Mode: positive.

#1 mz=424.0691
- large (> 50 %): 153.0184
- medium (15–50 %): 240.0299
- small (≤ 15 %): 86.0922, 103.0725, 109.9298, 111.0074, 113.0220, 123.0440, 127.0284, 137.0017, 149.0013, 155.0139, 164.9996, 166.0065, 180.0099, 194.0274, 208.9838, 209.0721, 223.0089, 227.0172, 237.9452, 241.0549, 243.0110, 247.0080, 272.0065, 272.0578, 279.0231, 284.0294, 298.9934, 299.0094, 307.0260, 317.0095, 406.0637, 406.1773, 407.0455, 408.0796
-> Tentative composition C20H20Cl2NO5+. A better scan would help confirm this. RT = 5.5 min

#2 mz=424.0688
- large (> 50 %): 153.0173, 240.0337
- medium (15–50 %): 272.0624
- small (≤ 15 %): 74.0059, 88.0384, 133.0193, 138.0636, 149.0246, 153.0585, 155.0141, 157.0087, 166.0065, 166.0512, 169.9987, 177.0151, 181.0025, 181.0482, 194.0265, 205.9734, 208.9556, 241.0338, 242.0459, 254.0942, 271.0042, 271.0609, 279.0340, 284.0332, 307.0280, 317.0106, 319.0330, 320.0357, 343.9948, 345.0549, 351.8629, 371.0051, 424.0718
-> Tentative composition C20H20Cl2NO5+. A better scan would help confirm this. RT = 5.5 min

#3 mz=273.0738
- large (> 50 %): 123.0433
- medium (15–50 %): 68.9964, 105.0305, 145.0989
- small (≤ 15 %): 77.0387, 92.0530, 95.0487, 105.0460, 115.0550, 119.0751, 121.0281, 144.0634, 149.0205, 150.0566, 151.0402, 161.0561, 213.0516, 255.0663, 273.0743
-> Mass differences fit C2H4O2 to 213.0516. Likely formula C15H12O5 ([M+H]+, ion C15H13O5+). A better scan would help confirm this. RT = 5.6 min

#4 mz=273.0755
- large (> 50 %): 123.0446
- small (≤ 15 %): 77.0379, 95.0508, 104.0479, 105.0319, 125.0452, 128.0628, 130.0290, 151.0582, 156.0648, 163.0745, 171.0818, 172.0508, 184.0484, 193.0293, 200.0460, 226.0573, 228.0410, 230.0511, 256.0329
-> Peaks explained: 123.0446 C7H7O2+, 77.0379 C6H5+. Tentative composition C15H13O5+. RT = 5.6 min

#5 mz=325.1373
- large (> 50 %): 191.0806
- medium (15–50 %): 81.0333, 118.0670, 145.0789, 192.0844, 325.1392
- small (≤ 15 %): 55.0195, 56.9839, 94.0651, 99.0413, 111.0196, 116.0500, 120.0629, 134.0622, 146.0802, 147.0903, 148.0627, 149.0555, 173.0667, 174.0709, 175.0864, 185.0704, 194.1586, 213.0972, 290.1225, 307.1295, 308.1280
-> Main product ions: 307.1295 C15H19N2O5+, 191.0806 C10H11N2O2+, 116.0500 C8H6N+, 81.0333 C5H5O+. Likely Quinoxalinedione + 2Methyl +, Cc1cc2[nH]c(=O)c(=O)n(CC(O)C(O)C(O)CO)c2cc1C (C15H20N2O6, [M+H]+). Likely class: Diazanaphthalenes. RT = 5.6 min.
Structure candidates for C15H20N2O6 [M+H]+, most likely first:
- Quinoxalinedione + 2Methyl +, Cc1cc2[nH]c(=O)c(=O)n(CC(O)C(O)C(O)CO)c2cc1C, p=79%
- other, p=21%

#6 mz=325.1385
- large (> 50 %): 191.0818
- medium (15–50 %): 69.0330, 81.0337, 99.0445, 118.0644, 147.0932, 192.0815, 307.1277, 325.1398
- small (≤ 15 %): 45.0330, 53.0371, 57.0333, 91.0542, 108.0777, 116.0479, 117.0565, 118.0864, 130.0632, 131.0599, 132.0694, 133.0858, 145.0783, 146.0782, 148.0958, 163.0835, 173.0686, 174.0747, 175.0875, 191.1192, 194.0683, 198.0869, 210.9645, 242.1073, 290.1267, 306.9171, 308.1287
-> Mass differences fit H2O to 307.1277. Fragments: 191.0818 C10H11N2O2+, 118.0644 C8H8N+. [M+H]+ of C15H20N2O6; best candidate, uncertain: Quinoxalinedione + 2Methyl +, Cc1cc2[nH]c(=O)c(=O)n(CC(O)C(O)C(O)CO)c2cc1C. Likely class: Diazanaphthalenes. RT = 5.7 min.
Structure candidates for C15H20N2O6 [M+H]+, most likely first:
- Quinoxalinedione + 2Methyl +, Cc1cc2[nH]c(=O)c(=O)n(CC(O)C(O)C(O)CO)c2cc1C, p=70%
- other, p=30%

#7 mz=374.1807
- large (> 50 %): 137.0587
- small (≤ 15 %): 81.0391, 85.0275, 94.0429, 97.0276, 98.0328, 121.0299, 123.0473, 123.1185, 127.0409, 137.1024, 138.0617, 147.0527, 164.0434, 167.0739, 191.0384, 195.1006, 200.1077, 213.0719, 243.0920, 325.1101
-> [M+NH4]+ of C17H24O8; a weak lead is Zingerone I(2)-glucopyranoside, COc1cc(CCC(C)=O)ccc1OC1OC(CO)C(O)C(O)C1O or something close to it. Likely class: Organooxygen compounds. A better scan would help confirm this. RT = 5.9 min.
Structure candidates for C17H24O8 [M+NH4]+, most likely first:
- Zingerone I(2)-glucopyranoside, COc1cc(CCC(C)=O)ccc1OC1OC(CO)C(O)C(O)C1O, p=62%
- other, p=38%

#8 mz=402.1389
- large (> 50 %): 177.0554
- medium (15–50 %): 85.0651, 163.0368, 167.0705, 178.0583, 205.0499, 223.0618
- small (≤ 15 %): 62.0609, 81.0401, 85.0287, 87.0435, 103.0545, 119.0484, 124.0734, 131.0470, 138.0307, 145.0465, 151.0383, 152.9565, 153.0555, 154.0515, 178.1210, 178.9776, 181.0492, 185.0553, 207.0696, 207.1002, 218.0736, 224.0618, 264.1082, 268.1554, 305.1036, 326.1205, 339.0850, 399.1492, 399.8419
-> Composition C17H24NO10+; not identified further. A better scan would help confirm this. RT = 5.9 min

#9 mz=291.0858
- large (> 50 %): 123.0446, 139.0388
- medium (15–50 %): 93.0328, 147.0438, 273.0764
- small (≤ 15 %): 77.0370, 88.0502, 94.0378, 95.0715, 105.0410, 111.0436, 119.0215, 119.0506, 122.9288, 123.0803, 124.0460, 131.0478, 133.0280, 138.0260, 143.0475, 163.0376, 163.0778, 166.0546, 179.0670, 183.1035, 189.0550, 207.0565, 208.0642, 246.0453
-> Mass differences fit H2O to 273.0764. Fragment formulas: 147.0438 C9H7O2+, 139.0388 C7H7O3+, 123.0446 C7H7O2+, 93.0328 C6H5O+. [M+H]+ of C15H14O6; a weak lead is epicatechin, Oc1cc(O)c2c(c1)OC(c1ccc(O)c(O)c1)C(O)C2 or something close to it. RT = 5.9 min.
Structure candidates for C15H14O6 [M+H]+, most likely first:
- epicatechin, Oc1cc(O)c2c(c1)OC(c1ccc(O)c(O)c1)C(O)C2, p=25%
- 3`,4,4`,5,7-Pentahydroxyflavan, Oc1cc(O)c2c(c1)OC(c1ccc(O)c(O)c1)CC2O, p=4%
- other, p=71%

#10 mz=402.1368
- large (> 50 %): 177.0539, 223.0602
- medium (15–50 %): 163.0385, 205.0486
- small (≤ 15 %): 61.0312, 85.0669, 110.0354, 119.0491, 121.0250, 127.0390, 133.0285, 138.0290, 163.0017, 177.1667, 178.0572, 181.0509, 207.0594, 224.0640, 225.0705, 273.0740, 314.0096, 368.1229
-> Main product ions: 223.0602 C11H11O5+, 205.0486 C11H9O4+, 177.0539 C10H9O3+, 163.0385 C9H7O3+, 133.0285 C8H5O2+, 119.0491 C8H7O+. Likely formula C17H20O10 ([M+NH4]+, ion C17H24NO10+). RT = 6.0 min

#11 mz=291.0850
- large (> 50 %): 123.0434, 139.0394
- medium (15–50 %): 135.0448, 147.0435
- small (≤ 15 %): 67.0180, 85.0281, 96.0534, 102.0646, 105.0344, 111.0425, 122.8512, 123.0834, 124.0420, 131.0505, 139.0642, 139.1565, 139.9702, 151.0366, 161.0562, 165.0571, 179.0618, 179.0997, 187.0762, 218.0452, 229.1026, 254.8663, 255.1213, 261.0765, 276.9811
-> Fragments: 147.0435 C9H7O2+, 139.0394 C7H7O3+, 135.0448 C8H7O2+, 123.0434 C7H7O2+. Likely formula C15H14O6 ([M+H]+, ion C15H15O6+). Likely class: Flavonoids. RT = 6.0 min.
Structure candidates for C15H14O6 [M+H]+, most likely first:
- epicatechin, Oc1cc(O)c2c(c1)OC(c1ccc(O)c(O)c1)C(O)C2, p=25%
- 3`,4,4`,5,7-Pentahydroxyflavan, Oc1cc(O)c2c(c1)OC(c1ccc(O)c(O)c1)CC2O, p=4%
- other, p=71%

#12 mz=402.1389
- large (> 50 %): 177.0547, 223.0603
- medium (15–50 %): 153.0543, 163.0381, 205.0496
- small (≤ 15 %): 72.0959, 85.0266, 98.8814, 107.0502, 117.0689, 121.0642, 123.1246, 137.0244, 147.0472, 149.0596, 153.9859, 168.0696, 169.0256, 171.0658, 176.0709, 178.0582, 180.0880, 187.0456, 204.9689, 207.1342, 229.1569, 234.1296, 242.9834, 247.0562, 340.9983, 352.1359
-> Main product ions: 223.0603 C11H11O5+, 205.0496 C11H9O4+, 177.0547 C10H9O3+. Likely formula C17H20O10 ([M+NH4]+, ion C17H24NO10+). RT = 6.0 min

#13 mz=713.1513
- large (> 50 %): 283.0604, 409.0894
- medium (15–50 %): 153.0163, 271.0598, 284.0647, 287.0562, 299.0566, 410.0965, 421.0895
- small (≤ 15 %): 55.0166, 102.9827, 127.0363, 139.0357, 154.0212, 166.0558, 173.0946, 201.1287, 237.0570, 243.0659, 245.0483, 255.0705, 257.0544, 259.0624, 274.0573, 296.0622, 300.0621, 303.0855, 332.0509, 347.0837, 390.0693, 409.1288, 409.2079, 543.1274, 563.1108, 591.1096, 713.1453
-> Likely formula C37H28O15 ([M+H]+, ion C37H29O15+). RT = 6.0 min

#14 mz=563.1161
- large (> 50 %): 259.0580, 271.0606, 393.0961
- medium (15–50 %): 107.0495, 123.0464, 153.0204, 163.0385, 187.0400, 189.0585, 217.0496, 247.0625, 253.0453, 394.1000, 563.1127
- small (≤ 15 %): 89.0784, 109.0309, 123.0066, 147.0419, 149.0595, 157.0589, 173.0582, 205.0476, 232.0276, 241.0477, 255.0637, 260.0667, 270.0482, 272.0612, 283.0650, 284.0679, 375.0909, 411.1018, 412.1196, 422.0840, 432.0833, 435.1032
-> Assigned ions: 393.0961 C22H17O7+, 271.0606 C15H11O5+, 259.0580 C14H11O5+. Tentative composition C29H23O12+. RT = 6.0 min

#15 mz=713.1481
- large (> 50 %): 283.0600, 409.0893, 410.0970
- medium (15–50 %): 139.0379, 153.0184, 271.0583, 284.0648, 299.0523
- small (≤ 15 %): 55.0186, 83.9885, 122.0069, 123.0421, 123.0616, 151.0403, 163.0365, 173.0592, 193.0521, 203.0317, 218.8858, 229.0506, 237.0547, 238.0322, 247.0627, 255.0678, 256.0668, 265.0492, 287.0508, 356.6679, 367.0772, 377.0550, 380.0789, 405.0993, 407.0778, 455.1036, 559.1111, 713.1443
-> Fragment formulas: 409.0893 C22H17O8+, 299.0523 C16H11O6+, 283.0600 C16H11O5+. Likely formula C37H28O15 ([M+H]+, ion C37H29O15+). RT = 6.0 min

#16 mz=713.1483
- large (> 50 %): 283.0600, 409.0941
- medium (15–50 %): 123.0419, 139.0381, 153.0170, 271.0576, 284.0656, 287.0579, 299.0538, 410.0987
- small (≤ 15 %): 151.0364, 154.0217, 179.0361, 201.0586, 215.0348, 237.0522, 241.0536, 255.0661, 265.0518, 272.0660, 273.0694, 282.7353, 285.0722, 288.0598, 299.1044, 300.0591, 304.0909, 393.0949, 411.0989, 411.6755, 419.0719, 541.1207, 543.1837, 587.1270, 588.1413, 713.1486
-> Likely formula C37H28O15 ([M+H]+, ion C37H29O15+). RT = 6.1 min

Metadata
Species: Nepenthes x ventrata
MS platform: Bruker Daltonics maXis series
Study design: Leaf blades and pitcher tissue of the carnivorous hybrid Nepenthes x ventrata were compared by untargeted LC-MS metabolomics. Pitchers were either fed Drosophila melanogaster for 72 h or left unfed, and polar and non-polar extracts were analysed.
Treatment: untreated (no prey)
Extract: polar (methanol buffer)
Time: 72 h
Method: concentrated injection, positive mode
Material: leaf blade
Study: MetaboLights MTBLS1783 - GNPS Metabolomics Analysis Reveals Tissue-Specific Metabolite Compositions in Leaf Blade and Traps of Carnivorous Nepenthes Plants.
Repository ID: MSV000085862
